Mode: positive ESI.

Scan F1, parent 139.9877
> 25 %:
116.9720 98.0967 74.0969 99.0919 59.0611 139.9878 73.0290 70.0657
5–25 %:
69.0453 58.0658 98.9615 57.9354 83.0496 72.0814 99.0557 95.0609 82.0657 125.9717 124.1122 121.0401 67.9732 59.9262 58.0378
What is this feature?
Reads as inorganic or metal-containing ion. A better scan would help confirm this. tR 8.2 min.

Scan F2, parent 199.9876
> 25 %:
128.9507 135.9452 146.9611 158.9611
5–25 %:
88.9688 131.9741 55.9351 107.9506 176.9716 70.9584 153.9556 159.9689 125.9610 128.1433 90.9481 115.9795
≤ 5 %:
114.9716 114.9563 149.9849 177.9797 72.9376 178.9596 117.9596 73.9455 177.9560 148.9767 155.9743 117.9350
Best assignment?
Reads as inorganic or metal-containing ion. tR 8.4 min.

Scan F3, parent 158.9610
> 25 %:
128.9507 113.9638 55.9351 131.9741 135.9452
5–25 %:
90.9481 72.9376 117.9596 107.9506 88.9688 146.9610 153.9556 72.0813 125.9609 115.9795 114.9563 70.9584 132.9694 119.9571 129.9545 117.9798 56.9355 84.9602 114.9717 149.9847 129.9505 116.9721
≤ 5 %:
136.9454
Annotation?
Reads as inorganic or metal-containing ion. tR 8.4 min.

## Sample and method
Organism or sample type: Homo sapiens
Instrument: Q Exactive
Study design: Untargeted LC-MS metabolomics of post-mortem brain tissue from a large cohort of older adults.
Material: brain tissue
Title: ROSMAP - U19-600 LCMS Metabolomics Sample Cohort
